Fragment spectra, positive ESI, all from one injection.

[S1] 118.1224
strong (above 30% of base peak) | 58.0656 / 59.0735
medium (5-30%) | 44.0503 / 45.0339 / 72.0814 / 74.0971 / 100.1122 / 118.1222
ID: Likely N,N-Diethylethanolamine, CCN(CC)CCO (C6H15NO, [M+H]+). Likely class: Organonitrogen compounds. Retention time: 64.3 min.
Structure candidates for C6H15NO [M+H]+, most likely first: N,N-Diethylethanolamine, CCN(CC)CCO 80% | not listed 20%
Annotated peaks: m/z 118.1222 C6H16NO+ (precursor) | m/z 100.1122 C6H14N+ (H2O lost) | m/z 74.0971 C4H12N+ (C2H4O lost) | m/z 72.0814 C4H10N+ (C2H6O lost) | m/z 58.0656 C3H8N+ (C3H8O lost) | m/z 45.0339 C2H5O+ (C4H11N lost) | m/z 44.0503 C2H6N+ (C4H10O lost)

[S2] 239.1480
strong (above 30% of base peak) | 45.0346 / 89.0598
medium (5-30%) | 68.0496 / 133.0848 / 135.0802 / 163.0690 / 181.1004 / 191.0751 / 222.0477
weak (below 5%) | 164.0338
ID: Tentatively pentaethylene glycol, OCCOCCOCCOCCOCCO (C10H22O6, [M+H]+). Likely class: Organooxygen compounds. Retention time: 64.4 min.
Structure candidates for C10H22O6 [M+H]+, most likely first: pentaethylene glycol, OCCOCCOCCOCCOCCO 64% | not listed 36%
Annotated peaks: m/z 135.0802 C9H11O+ (CH12O5 lost) | m/z 133.0848 C6H13O3+ (C4H10O3 lost) | m/z 89.0598 C4H9O2+ (C6H14O4 lost) | m/z 45.0346 C2H5O+ (C8H18O5 lost)

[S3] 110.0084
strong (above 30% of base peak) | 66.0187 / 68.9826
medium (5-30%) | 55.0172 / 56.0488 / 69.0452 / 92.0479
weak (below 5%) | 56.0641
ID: Mass differences fit CO2 to 66.0187. Retention time: 64.4 min.

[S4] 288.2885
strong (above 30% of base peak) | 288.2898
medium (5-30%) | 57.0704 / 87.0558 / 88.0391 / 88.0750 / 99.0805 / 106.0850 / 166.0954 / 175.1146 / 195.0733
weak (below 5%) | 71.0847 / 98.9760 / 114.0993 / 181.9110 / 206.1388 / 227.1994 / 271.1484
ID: C17H38NO2+; most likely C17H37NO2 as [M+H]+. No structure assigned. Retention time: 64.5 min.
Structure candidates for C17H34O2 [M+NH4]+, most likely first: Methyl hexadecanoate, CCCCCCCCCCCCCCCC(=O)OC 19% | FA 17:0, CCCCCCCCCCCCCCCCC(=O)O 11% | not listed 70%
Annotated peaks: m/z 288.2898 C17H38NO2+ (precursor) | m/z 106.0850 C4H12NO2+ (C13H26 lost) | m/z 99.0805 C6H11O+ (C11H27NO lost) | m/z 88.0750 C4H10NO+ | m/z 71.0847 C5H11+ | m/z 57.0704 C4H9+

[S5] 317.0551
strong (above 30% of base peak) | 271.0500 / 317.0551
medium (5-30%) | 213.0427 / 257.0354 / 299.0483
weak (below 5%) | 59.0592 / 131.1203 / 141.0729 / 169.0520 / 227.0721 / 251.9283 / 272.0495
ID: Candidate ion formulas, none certain: C15H10FN2O5+ (score 0.68, explains 77%); C13H14N2NaO4S+ (score 0.09, explains 75%). Top candidate: [M+H]+ of C15H9FN2O5. Under C15H10FN2O5+: fragment formulas: 299.0483 C15H8FN2O4+, 271.0500 C14H8FN2O3+, 257.0354 C13H6FN2O3+. Mass differences fit CH2O2 to 271.0500. Retention time: 64.6 min.

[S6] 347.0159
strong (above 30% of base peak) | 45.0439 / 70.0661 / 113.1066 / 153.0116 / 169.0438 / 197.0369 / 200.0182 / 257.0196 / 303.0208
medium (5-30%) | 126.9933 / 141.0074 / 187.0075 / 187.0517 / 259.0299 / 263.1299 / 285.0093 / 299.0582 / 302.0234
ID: Small ions: 113.1066 C6H13N2+, 70.0661 C4H8N+. Possible markers: 70.0661 (proline immonium). Retention time: 64.6 min.

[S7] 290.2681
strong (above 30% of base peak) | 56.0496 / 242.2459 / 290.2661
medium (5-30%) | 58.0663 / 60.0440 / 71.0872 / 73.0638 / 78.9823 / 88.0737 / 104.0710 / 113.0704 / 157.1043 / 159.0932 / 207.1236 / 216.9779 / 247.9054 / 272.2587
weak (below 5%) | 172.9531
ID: Candidate ion formulas, none certain: C16H36NO3+ (score 0.71, explains 45%). Top candidate: [M+H]+ of C16H35NO3. Under C16H36NO3+: main product ions: 272.2587 C16H34NO2+, 242.2459 C15H32NO+, 104.0710 C4H10NO2+, 73.0638 C4H9O+, 60.0440 C2H6NO+, 58.0663 C3H8N+, 56.0496 C3H6N+. Mass differences fit H2O to 272.2587. Retention time: 64.7 min.

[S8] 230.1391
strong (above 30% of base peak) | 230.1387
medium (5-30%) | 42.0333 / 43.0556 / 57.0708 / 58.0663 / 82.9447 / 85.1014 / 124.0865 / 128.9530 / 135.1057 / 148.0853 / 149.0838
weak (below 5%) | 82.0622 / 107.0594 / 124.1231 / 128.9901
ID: Ion formula C12H16N5+; adduct and structure open. Likely class: Diazines. A better scan would help confirm this. Retention time: 64.7 min.
Annotated peaks: m/z 230.1387 C12H16N5+ (precursor) | m/z 124.0865 C6H10N3+ (C6H6N2 lost) | m/z 107.0594 C6H7N2+ (C6H9N3 lost) | m/z 85.1014 C6H13+ (C6H3N5 lost) | m/z 58.0663 C3H8N+ (C9H8N4 lost) | m/z 57.0708 C4H9+ (C8H7N5 lost) | m/z 42.0333 C2H4N+ (C10H12N4 lost)

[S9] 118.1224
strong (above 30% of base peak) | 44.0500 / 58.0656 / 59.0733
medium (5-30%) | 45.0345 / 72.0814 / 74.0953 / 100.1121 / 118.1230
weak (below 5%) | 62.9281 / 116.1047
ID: Likely N,N-Diethylethanolamine, CCN(CC)CCO (C6H15NO, [M+H]+). Likely class: Organonitrogen compounds. Retention time: 64.9 min.
Structure candidates for C6H15NO [M+H]+, most likely first: N,N-Diethylethanolamine, CCN(CC)CCO 80% | not listed 20%
Annotated peaks: m/z 118.1230 C6H16NO+ (precursor) | m/z 100.1121 C6H14N+ (H2O lost) | m/z 74.0953 C4H12N+ (C2H4O lost) | m/z 72.0814 C4H10N+ (C2H6O lost) | m/z 58.0656 C3H8N+ (C3H8O lost) | m/z 45.0345 C2H5O+ (C4H11N lost) | m/z 44.0500 C2H6N+ (C4H10O lost)

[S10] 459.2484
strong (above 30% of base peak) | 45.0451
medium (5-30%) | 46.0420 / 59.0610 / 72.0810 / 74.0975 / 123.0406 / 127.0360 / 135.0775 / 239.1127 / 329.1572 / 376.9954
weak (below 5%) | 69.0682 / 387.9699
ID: Small ions: 74.0975 C4H12N+, 72.0810 C4H10N+, 59.0610 C2H7N2+. Retention time: 64.9 min.

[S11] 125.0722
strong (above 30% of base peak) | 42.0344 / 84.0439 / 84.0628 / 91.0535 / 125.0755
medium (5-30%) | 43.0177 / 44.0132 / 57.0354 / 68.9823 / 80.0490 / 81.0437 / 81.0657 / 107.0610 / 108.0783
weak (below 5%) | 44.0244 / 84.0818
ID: Small ions: 84.0439 C4H6NO+, 80.0490 C5H6N+, 43.0177 C2H3O+, 42.0344 C2H4N+. Possible markers: 84.0439 (glutamate or glutamine fragment). Retention time: 65.0 min.

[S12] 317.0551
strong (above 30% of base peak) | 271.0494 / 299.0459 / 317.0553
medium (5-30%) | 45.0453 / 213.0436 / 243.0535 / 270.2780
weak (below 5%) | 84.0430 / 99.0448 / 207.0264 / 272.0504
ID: Candidate ion formulas, none certain: C10H13N4O6S+ (score 0.42, explains 80%). Mass differences fit H2O to 299.0459, CH2O2 to 271.0494, C2H2O3 to 243.0535. Small ions: 99.0448 C5H7O2+. Retention time: 65.1 min.

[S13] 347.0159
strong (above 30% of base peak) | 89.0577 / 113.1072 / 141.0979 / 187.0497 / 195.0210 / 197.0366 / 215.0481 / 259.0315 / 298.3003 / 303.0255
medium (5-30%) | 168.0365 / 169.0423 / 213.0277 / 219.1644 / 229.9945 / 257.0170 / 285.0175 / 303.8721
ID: Mass differences fit CO2 to 303.0255. Small ions: 113.1072 C6H13N2+. Retention time: 65.1 min.

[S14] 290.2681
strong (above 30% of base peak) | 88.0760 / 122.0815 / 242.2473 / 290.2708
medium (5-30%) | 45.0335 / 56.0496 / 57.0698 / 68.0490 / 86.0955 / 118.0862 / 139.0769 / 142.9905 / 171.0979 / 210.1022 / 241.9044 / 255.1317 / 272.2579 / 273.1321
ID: Ion formula probably C16H36NO3+. Retention time: 65.2 min.
Structure candidates for C16H35NO3 [M+H]+, most likely first: N,N-bis(2-hydroxyethyl)dodecan-1-amine oxide, CCCCCCCCCCCC[N+]([O-])(CCO)CCO 32% | not listed 68%
Annotated peaks: m/z 290.2708 C16H36NO3+ (precursor) | m/z 272.2579 C16H34NO2+ (H2O lost) | m/z 242.2473 C15H32NO+ (CH4O2 lost) | m/z 122.0815 C4H12NO3+ (C12H24 lost) | m/z 118.0862 C5H12NO2+ (C11H24O lost) | m/z 88.0760 C4H10NO+ | m/z 86.0955 C5H12N+ | m/z 68.0490 C4H6N+ | m/z 57.0698 C4H9+ | m/z 56.0496 C3H6N+ | m/z 45.0335 C2H5O+

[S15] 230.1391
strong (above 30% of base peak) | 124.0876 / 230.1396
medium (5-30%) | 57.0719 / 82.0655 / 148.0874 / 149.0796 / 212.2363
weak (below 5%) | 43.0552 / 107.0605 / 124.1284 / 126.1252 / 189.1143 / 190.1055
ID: Ion formula probably C12H16N5+. Retention time: 65.3 min.
Annotated peaks: m/z 230.1396 C12H16N5+ (precursor) | m/z 189.1143 C10H13N4+ (C2H3N lost) | m/z 148.0874 C8H10N3+ (C4H6N2 lost) | m/z 124.0876 C6H10N3+ (C6H6N2 lost) | m/z 107.0605 C6H7N2+ (C6H9N3 lost) | m/z 82.0655 C5H8N+ (C7H8N4 lost) | m/z 43.0552 C3H7+ (C9H9N5 lost)

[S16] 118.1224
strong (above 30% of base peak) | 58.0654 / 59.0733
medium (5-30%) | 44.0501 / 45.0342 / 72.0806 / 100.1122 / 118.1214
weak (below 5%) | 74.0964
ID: Likely N,N-Diethylethanolamine, CCN(CC)CCO (C6H15NO, [M+H]+). Likely class: Organonitrogen compounds. Retention time: 65.4 min.
Structure candidates for C6H15NO [M+H]+, most likely first: N,N-Diethylethanolamine, CCN(CC)CCO 80% | not listed 20%
Annotated peaks: m/z 118.1214 C6H16NO+ (precursor) | m/z 100.1122 C6H14N+ (H2O lost) | m/z 74.0964 C4H12N+ (C2H4O lost) | m/z 72.0806 C4H10N+ (C2H6O lost) | m/z 58.0654 C3H8N+ (C3H8O lost) | m/z 45.0342 C2H5O+ (C4H11N lost) | m/z 44.0501 C2H6N+ (C4H10O lost)

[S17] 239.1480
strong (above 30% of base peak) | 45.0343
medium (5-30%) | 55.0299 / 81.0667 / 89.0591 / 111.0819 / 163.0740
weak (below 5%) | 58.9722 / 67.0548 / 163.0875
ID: Tentatively pentaethylene glycol, OCCOCCOCCOCCOCCO (C10H22O6, [M+H]+). A better scan would help confirm this. Retention time: 65.4 min.
Structure candidates for C10H22O6 [M+H]+, most likely first: pentaethylene glycol, OCCOCCOCCOCCOCCO 58% | not listed 42%
Annotated peaks: m/z 89.0591 C4H9O2+ (C6H14O4 lost) | m/z 45.0343 C2H5O+ (C8H18O5 lost)

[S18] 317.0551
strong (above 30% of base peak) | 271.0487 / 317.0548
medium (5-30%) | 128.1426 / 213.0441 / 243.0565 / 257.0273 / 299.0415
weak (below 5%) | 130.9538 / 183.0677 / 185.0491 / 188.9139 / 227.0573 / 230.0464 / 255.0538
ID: Mass differences fit CH2O2 to 271.0487. Retention time: 65.6 min.

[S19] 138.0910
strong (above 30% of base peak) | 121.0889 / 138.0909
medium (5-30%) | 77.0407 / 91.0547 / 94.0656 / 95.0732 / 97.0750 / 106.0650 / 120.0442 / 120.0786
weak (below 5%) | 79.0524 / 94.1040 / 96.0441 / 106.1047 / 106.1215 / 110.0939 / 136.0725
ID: C8H12NO+; most likely C8H11NO as [M+H]+. No structure assigned. A better scan would help confirm this. Retention time: 65.6 min.
Annotated peaks: m/z 138.0909 C8H12NO+ (precursor) | m/z 121.0889 C8H11N+• | m/z 106.0650 C7H8N+ (CH4O lost) | m/z 96.0441 C5H6NO+ (C3H6 lost) | m/z 94.0656 C6H8N+ (C2H4O lost) | m/z 91.0547 C7H7+ (CH5NO lost)

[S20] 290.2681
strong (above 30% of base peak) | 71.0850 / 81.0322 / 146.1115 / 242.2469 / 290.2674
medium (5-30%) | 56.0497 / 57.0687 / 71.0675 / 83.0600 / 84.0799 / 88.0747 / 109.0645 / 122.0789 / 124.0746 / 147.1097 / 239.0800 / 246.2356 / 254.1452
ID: Ion formula probably C16H36NO3+. Retention time: 65.8 min.
Structure candidates for C16H32O3 [M+NH4]+, most likely first: hydroxyhexadecanoate, CCCCCCCCCCCCCCC(O)C(=O)O 7% | Hexadecanoic acid, 8-hydroxy-, (S)-, CCCCCCCCC(O)CCCCCCC(=O)O 4% | not listed 89%
Annotated peaks: m/z 290.2674 C16H36NO3+ (precursor) | m/z 242.2469 C15H32NO+ (CH4O2 lost) | m/z 109.0645 C7H9O+ (C9H27NO2 lost) | m/z 88.0747 C4H10NO+ | m/z 84.0799 C5H10N+ | m/z 81.0322 C5H5O+ | m/z 71.0850 C5H11+ | m/z 57.0687 C4H9+ | m/z 56.0497 C3H6N+

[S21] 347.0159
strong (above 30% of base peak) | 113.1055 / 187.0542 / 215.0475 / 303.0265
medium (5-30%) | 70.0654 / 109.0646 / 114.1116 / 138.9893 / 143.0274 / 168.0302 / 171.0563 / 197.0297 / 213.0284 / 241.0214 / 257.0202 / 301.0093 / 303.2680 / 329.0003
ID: Likely O=C(O)c1cnn(-c2nc3cc(OC(F)(F)F)c(Cl)cc3[nH]2)c1 (C12H6ClF3N4O3, [M+H]+). Retention time: 65.8 min.
Structure candidates for C12H6ClF3N4O3 [M+H]+, most likely first: O=C(O)c1cnn(-c2nc3cc(OC(F)(F)F)c(Cl)cc3[nH]2)c1 79% | not listed 21%
Annotated peaks: m/z 303.0265 C11H7ClF3N4O+ (CO2 lost) | m/z 301.0093 C11H5ClF3N4O+ (CH2O2 lost) | m/z 257.0202 C12H6ClN4O+ (HF3O2 lost) | m/z 241.0214 C10H4F3N2O2+ (C2H3ClN2O lost) | m/z 215.0475 C11H6FN3O+• | m/z 171.0563 C10H7N2O+ (C2ClF3N2O2 lost) | m/z 138.9893 C2H4ClN2O3+ | m/z 109.0646 C5H7N3+•

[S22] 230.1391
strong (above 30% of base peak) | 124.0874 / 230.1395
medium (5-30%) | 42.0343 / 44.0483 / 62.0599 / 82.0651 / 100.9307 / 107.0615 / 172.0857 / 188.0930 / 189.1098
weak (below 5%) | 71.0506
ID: Ion formula probably C12H16N5+. Likely class: Diazines. Retention time: 65.8 min.
Annotated peaks: m/z 230.1395 C12H16N5+ (precursor) | m/z 188.0930 C9H10N5+ (C3H6 lost) | m/z 172.0857 C10H10N3+ (C2H6N2 lost) | m/z 124.0874 C6H10N3+ (C6H6N2 lost) | m/z 107.0615 C6H7N2+ (C6H9N3 lost) | m/z 82.0651 C5H8N+ (C7H8N4 lost) | m/z 44.0483 C2H6N+ (C10H10N4 lost) | m/z 42.0343 C2H4N+ (C10H12N4 lost)

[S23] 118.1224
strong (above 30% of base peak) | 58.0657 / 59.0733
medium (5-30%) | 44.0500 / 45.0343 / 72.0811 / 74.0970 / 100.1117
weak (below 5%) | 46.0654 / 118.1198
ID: Likely N,N-Diethylethanolamine, CCN(CC)CCO (C6H15NO, [M+H]+). Likely class: Organonitrogen compounds. Retention time: 66.0 min.
Structure candidates for C6H15NO [M+H]+, most likely first: N,N-Diethylethanolamine, CCN(CC)CCO 80% | not listed 20%
Annotated peaks: m/z 100.1117 C6H14N+ (H2O lost) | m/z 74.0970 C4H12N+ (C2H4O lost) | m/z 72.0811 C4H10N+ (C2H6O lost) | m/z 58.0657 C3H8N+ (C3H8O lost) | m/z 45.0343 C2H5O+ (C4H11N lost) | m/z 44.0500 C2H6N+ (C4H10O lost)

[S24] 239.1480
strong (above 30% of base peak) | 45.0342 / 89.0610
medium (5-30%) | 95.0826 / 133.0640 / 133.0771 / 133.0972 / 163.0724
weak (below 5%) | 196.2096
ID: Ion formula probably C10H23O6+. This spectrum alone may not be enough to confirm it. Retention time: 66.0 min.
Structure candidates for C10H22O6 [M+H]+, most likely first: pentaethylene glycol, OCCOCCOCCOCCOCCO 47% | not listed 53%
Annotated peaks: m/z 45.0342 C2H5O+ (C8H18O5 lost)

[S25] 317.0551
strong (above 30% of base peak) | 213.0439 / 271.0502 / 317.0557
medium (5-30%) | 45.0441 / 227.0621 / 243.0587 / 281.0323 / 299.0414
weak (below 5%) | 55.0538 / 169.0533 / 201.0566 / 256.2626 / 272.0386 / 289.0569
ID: Candidate ion formulas, none certain: C13H14N2NaO4S+ (score 0.10, explains 68%). Mass differences fit CH2O2 to 271.0502. Retention time: 66.1 min.

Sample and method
Species: Homo sapiens
Acquired on: 6545 Q-TOF LC/MS
Data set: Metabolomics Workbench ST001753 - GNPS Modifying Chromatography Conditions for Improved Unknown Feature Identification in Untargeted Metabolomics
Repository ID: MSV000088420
